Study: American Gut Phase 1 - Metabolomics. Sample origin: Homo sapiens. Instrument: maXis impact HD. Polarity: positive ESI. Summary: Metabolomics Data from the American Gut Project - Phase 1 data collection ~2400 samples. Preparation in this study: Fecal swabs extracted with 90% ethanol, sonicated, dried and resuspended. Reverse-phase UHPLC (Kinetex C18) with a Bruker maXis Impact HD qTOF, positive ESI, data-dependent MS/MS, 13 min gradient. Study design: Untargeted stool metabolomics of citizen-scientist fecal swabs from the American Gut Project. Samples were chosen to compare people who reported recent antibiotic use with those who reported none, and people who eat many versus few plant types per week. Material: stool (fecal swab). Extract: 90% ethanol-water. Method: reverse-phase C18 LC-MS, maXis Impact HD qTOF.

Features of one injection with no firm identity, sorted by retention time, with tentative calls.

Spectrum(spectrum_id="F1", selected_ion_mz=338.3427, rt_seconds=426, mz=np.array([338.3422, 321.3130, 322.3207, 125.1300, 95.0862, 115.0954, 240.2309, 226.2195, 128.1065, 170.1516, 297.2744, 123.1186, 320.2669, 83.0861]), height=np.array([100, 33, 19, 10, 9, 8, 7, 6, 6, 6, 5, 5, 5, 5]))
Tentative composition C22H44NO+.

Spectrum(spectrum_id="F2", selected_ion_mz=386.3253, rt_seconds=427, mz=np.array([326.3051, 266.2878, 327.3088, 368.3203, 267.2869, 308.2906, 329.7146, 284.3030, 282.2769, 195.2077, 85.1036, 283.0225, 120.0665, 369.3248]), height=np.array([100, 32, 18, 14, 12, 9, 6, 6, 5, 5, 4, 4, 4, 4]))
Neutral losses: C2H4O2 to 326.3051. Composition C22H44NO4+; not identified further. Class: Carboxylic acids and derivatives. A better scan would help confirm this. Confidence 0.98.

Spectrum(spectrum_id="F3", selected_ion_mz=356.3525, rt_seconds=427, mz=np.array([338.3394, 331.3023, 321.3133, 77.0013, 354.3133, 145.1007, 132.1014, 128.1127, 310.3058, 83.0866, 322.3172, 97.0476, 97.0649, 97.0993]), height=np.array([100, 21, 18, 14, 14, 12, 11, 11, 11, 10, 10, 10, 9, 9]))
Composition C22H46NO2+; not identified further.

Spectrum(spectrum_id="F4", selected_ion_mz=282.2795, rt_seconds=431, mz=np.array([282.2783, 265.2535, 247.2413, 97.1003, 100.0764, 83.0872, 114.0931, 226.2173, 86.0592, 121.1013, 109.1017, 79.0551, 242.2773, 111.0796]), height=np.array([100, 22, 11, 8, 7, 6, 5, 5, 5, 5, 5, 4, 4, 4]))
Neutral losses: NH3 to 265.2535, H2O + NH3 to 247.2413, C4H8 to 226.2173. Main product ions: 247.2413 C18H31+, 97.1003 C7H13+. Composition C18H36NO+; not identified further.

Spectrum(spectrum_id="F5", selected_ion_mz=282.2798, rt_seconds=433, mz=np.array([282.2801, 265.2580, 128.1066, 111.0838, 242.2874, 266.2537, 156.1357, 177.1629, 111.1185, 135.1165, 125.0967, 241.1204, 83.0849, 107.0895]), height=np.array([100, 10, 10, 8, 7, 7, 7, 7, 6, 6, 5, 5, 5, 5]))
Assigned ions: 135.1165 C10H15+, 128.1066 C7H14NO+. Composition C18H36NO+; not identified further.

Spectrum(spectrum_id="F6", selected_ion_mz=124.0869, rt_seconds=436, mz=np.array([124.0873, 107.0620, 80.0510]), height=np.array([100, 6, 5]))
Composition C6H10N3+; not identified further. A better scan would help confirm this.

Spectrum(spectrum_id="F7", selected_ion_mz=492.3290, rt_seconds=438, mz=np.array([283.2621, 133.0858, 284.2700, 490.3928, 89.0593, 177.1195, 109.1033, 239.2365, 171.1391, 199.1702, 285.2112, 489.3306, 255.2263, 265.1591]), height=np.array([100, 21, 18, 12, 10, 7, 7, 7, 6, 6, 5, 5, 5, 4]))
Fragments with one fitting formula: 133.0858 C6H13O3+, 89.0593 C4H9O2+. No confident formula. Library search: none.

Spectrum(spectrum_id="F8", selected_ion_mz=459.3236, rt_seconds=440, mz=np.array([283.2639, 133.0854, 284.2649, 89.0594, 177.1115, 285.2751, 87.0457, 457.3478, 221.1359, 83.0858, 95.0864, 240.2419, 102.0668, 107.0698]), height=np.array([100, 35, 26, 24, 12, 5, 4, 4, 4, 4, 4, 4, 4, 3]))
Fragments with one fitting formula: 133.0854 C6H13O3+, 89.0594 C4H9O2+. Ranked ion formulas (unconfirmed): C25H48O5P+ (52% of fragment height). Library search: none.

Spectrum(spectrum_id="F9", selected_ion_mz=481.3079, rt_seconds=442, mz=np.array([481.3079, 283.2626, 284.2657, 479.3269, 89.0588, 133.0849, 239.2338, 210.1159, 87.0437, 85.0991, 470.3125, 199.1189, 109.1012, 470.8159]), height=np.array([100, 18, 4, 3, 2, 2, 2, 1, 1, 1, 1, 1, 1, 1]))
Tentative composition C29H46KO3+. Another ion of the same compound would help confirm this. Confidence 0.65.

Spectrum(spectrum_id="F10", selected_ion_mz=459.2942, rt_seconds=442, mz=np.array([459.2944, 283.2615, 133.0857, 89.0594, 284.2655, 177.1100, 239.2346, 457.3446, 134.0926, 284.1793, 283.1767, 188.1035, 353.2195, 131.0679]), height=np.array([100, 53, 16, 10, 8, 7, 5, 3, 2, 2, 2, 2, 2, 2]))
Neutral losses: C6H8O6 to 283.2615. Tentative composition C24H43O8+. A better scan would help confirm this.

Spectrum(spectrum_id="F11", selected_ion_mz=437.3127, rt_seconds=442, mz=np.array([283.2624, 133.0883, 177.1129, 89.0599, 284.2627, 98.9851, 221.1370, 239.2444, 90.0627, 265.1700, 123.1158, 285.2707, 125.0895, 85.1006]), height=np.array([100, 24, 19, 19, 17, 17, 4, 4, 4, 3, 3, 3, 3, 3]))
Tentative composition C22H45O8+. A better scan would help confirm this. Confidence 0.66.

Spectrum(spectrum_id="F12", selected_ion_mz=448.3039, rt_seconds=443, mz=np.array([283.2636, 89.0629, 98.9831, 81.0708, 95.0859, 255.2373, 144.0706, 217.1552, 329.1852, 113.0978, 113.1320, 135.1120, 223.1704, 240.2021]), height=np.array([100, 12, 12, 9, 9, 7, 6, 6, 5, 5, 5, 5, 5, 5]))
Tentative composition C26H42NO5+. A better scan would help confirm this. Confidence 0.90.

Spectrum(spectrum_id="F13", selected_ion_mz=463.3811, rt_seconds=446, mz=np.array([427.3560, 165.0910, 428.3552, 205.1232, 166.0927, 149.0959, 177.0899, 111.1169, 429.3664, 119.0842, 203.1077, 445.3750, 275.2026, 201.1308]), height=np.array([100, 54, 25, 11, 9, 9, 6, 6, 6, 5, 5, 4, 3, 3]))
Fragments with one fitting formula: 165.0910 C10H13O2+, 149.0959 C10H13O+, 111.1169 C8H15+. No confident formula. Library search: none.

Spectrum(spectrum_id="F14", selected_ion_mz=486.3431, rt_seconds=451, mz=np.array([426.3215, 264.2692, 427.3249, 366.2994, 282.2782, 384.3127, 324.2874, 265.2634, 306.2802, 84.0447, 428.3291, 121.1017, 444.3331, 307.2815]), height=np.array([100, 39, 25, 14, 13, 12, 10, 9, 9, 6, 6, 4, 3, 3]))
Neutral losses: C2H4O2 to 426.3215. Peaks explained: 426.3215 C24H44NO5+, 366.2994 C22H40NO3+, 282.2782 C18H36NO+, 264.2692 C18H34N+, 84.0447 C4H6NO+. [M+H]+ of C26H47NO7; a weak lead is [(2S,3S,4R)-2-acetamido-3,4-diacetyloxyoctadecyl] acetate, CCCCCCCCCCCCCCC(OC(C)=O)C(OC(C)=O)C(COC(C)=O)NC(C)=O or something close to it. Class: Carboxylic acids and derivatives. Confidence 0.59.
Candidates for C26H47NO7 [M+H]+, with the chance of each: [(2S,3S,4R)-2-acetamido-3,4-diacetyloxyoctadecyl] acetate, CCCCCCCCCCCCCCC(OC(C)=O)C(OC(C)=O)C(COC(C)=O)NC(C)=O 59% | CC(=O)NC(COC(C)=O)C(OC(C)=O)C(CCCCCCCCCCCC(C)C)OC(C)=O (in silico) 5% | none of these 36%

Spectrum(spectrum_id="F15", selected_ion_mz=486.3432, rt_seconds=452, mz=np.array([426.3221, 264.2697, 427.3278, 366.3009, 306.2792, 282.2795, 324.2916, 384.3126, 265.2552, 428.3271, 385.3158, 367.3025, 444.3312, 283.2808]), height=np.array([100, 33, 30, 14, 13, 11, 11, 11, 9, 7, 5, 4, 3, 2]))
Neutral losses: C2H4O2 to 426.3221, C6H12O6 to 306.2792. Fragments: 426.3221 C24H44NO5+, 366.3009 C22H40NO3+, 306.2792 C20H36NO+, 282.2795 C18H36NO+. [M+H]+ of C26H47NO7; a weak lead is [(2S,3S,4R)-2-acetamido-3,4-diacetyloxyoctadecyl] acetate, CCCCCCCCCCCCCCC(OC(C)=O)C(OC(C)=O)C(COC(C)=O)NC(C)=O or something close to it. Class: Carboxylic acids and derivatives. Confidence 0.58.
Candidates for C26H47NO7 [M+H]+, with the chance of each: [(2S,3S,4R)-2-acetamido-3,4-diacetyloxyoctadecyl] acetate, CCCCCCCCCCCCCCC(OC(C)=O)C(OC(C)=O)C(COC(C)=O)NC(C)=O 58% | CC(=O)NC(COC(C)=O)C(OC(C)=O)C(CCCCCCCCCCCC(C)C)OC(C)=O (in silico) 5% | none of these 37%

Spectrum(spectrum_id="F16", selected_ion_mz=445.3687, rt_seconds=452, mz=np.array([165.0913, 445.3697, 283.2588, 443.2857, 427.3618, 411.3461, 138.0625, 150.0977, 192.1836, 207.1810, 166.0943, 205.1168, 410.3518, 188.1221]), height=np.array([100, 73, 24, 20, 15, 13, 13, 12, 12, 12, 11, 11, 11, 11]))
Composition C29H49O3+; not identified further. A better scan would help confirm this.

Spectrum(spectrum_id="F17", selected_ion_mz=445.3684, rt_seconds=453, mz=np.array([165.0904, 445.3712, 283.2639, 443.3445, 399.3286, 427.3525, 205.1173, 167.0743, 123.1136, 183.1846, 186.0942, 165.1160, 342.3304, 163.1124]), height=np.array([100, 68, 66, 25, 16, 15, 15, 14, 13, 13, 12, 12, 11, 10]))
Ranked ion formulas (unconfirmed): C29H49O3+ (30% of fragment height). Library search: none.

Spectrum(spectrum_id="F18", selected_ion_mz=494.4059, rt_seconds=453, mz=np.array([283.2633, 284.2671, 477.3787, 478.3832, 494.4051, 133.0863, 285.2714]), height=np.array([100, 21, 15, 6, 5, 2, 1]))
Neutral losses: NH3 to 477.3787. Composition C26H56NO7+; not identified further. Some main peaks are unassigned, so the spectrum may be mixed.

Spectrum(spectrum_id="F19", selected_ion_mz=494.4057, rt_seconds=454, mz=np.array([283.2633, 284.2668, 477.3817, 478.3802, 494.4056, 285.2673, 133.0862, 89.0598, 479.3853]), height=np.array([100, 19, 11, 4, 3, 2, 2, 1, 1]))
Composition C26H56NO7+; not identified further. Some main peaks are unassigned, so the spectrum may be mixed.

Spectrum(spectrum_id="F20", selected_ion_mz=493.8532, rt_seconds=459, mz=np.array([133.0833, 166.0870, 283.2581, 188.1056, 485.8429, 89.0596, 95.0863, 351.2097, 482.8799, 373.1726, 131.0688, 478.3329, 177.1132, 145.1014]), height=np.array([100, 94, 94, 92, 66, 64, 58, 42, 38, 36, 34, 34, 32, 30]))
Fragments with one fitting formula: 145.1014 C11H13+, 89.0596 C4H9O2+. No confident formula. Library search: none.

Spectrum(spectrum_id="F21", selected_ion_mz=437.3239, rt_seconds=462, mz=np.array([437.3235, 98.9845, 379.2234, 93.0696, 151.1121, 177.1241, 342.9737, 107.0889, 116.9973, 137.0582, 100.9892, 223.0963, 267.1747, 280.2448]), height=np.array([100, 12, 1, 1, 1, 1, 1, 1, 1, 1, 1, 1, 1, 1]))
Tentative composition C24H46NaO5+. Another ion of the same compound would help confirm this. Confidence 0.65.

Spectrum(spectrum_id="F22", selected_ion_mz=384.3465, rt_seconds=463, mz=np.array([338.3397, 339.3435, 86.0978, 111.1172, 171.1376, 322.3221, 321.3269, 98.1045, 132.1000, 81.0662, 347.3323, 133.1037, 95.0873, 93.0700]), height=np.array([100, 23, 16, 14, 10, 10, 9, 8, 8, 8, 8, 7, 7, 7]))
Neutral losses: CH2O2 to 338.3397. Tentative composition C23H46NO3+.

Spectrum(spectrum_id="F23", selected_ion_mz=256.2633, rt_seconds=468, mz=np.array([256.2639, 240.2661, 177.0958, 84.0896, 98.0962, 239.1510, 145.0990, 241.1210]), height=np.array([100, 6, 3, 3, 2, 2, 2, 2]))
Composition C16H34NO+; not identified further. A better scan would help confirm this.

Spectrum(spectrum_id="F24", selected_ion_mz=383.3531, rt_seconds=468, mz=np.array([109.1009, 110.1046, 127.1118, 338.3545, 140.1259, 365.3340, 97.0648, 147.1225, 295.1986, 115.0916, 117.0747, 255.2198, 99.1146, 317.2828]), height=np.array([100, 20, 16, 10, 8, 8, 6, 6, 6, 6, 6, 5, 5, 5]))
Likely formula C24H46O3 ([M+H]+, ion C24H47O3+). A better scan would help confirm this. Confidence 0.73.

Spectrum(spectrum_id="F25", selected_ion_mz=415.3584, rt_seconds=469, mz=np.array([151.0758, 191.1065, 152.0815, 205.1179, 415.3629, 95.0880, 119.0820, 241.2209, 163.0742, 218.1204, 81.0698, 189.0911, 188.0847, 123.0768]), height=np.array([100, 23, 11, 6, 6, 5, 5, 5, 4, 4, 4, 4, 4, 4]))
Composition C28H47O2+; not identified further. A better scan would help confirm this. Confidence 0.93.
Candidates for C28H46O2 [M+H]+, with the chance of each: CC(=CCCC1(C)CCc2cc(O)c(C)c(C)c2O1)CCCC(C)CCCC(C)C 8% | dehydro-gamma-tocopherol, Cc1c(O)cc2c(c1C)OC(C)(CCCC(C)CCCC(C)CCCC(C)C)C=C2 7% | CC(=CCCC(C)CCCC1(C)CCc2cc(O)c(C)c(C)c2O1)CCCC(C)C 7% | CC(C)=CCCC(C)CCCC(C)CCCC1(C)CCc2cc(O)c(C)c(C)c2O1 7% | CC(=CCCC(C)CCCC1(C)CCc2c(C)c(O)cc(C)c2O1)CCCC(C)C 5% | none of these 66%

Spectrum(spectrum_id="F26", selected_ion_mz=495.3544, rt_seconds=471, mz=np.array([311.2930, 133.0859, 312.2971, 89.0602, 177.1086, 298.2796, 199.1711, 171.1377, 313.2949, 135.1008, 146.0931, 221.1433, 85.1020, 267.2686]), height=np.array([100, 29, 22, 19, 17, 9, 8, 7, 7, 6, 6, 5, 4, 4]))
Tentative composition C24H52N2O6P+. A better scan would help confirm this. Confidence 0.79.

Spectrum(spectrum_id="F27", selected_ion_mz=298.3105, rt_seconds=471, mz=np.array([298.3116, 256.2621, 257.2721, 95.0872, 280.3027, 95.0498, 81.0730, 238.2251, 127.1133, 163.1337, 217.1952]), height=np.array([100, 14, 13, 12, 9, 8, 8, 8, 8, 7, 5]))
Likely formula C19H39NO ([M+H]+, ion C19H40NO+).

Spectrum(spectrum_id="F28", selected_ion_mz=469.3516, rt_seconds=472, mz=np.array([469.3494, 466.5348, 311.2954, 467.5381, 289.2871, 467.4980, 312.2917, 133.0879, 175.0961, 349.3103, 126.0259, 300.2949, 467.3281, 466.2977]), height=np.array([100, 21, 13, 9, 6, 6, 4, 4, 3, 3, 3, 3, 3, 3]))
Neutral losses: C6H12O6 to 289.2871. Tentative composition C27H49O6+. A better scan would help confirm this.

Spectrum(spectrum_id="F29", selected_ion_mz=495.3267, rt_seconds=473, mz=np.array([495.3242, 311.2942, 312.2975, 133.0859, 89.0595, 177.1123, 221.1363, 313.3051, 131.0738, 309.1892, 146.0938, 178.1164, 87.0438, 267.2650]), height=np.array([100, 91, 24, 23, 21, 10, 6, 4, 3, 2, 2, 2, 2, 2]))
Fragments with one fitting formula: 133.0859 C6H13O3+, 89.0595 C4H9O2+. No confident formula. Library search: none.
